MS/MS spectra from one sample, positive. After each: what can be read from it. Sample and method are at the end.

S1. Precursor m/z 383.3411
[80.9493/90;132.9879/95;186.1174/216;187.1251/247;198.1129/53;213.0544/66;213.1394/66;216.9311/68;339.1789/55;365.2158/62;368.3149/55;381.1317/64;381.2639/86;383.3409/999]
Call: Tentative composition C26H43N2+. A better scan would help confirm this. RT = 9.7 min

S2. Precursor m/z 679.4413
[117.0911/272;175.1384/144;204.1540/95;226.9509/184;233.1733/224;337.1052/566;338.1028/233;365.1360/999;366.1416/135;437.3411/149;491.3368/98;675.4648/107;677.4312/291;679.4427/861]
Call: Tentative composition C36H64NaO10+. RT = 8.0 min.
Peaks:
679.4427 C36H64NaO10+ precursor
491.3368 C29H47O6+
233.1733 C12H25O4+
117.0911 C6H13O2+

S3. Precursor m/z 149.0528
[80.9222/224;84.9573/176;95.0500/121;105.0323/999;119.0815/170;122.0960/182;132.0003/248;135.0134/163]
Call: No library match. No formula scored well. RT = 12.8 min

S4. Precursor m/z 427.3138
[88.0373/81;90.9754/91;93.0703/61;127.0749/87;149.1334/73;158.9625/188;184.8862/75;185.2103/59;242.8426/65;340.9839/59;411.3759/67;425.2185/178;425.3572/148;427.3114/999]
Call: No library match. No formula scored well. Small ions: 93.0703 C7H9+. RT = 8.6 min

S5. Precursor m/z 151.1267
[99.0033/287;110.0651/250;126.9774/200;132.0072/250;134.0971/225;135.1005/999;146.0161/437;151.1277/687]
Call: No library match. No formula scored well. RT = 11.8 min

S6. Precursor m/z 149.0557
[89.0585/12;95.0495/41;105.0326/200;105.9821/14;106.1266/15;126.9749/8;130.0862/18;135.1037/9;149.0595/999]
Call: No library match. No formula scored well. Small ions: 95.0495 C6H7O+. RT = 11.8 min

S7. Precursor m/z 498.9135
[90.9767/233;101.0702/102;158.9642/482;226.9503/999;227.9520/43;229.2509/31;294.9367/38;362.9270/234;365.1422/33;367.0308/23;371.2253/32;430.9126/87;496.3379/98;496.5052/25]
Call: Likely inorganic or metal-containing ion. RT = 10.5 min

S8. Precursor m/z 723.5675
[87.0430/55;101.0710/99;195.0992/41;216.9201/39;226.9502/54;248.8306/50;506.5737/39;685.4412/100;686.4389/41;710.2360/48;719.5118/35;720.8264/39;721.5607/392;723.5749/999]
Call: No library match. No formula scored well. Small ions: 101.0710 C4H9N2O+, 87.0430 C4H7O2+. RT = 9.3 min

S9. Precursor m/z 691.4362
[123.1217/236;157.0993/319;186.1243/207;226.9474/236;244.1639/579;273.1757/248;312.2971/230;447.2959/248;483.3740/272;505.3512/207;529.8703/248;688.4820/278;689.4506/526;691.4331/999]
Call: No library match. No formula scored well. RT = 8.1 min

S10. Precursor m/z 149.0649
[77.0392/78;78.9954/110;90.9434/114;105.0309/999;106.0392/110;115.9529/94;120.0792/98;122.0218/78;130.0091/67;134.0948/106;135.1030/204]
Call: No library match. No formula scored well. RT = 12.4 min

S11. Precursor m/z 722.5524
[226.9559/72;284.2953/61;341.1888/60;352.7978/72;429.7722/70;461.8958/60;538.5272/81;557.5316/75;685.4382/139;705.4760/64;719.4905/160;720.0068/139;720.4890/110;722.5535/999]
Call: Tentative composition C40H77NNaO8+. This ion alone may not settle the call. RT = 9.0 min

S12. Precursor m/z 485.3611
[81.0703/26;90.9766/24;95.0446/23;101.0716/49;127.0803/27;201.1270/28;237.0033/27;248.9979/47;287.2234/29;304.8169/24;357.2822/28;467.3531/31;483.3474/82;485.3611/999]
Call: Tentative composition C29H50NaO4+. This ion alone may not settle the call. RT = 7.8 min

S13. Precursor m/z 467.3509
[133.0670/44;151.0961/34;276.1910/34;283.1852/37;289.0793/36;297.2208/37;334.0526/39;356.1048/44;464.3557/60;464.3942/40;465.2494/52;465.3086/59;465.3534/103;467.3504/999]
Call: Tentative composition C29H48NaO3+. This ion alone may not settle the call. RT = 8.2 min

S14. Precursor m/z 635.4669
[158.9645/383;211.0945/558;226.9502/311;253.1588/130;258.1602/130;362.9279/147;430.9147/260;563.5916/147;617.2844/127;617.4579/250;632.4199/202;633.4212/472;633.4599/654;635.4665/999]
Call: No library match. No formula scored well. Mass differences fit H2O to 617.4579. RT = 9.0 min

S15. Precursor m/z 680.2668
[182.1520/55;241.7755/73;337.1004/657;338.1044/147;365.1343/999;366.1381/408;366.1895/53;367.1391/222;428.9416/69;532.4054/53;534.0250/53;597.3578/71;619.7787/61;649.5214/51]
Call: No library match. Formula candidates: C34H43NNaO12+ (score 0.15, explains 58%). RT = 12.1 min

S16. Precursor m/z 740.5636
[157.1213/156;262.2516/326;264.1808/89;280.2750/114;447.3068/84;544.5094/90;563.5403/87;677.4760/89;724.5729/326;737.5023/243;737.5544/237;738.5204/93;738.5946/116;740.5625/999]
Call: Tentative composition C42H78NO9+. A better scan would help confirm this. RT = 9.1 min

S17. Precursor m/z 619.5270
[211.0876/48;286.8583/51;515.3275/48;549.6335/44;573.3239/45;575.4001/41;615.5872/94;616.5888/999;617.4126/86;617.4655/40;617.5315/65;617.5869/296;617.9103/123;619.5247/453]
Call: Likely inorganic or metal-containing ion. A better scan would help confirm this. RT = 10.9 min

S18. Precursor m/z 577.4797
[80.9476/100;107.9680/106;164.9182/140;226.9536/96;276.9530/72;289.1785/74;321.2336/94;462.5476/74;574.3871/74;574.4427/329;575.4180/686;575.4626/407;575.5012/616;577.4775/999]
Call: Composition C34H66NaO5+; not identified further. This ion alone may not settle the call. Much of the strong signal is not assigned to this ion. RT = 9.4 min

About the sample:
Species: Homo sapiens
Acquired on: maXis
Preparation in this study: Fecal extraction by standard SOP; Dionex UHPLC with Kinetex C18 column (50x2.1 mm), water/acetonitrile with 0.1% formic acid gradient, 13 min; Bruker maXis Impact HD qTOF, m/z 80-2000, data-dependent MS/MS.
Material: feces
Study: Danone fermentation study
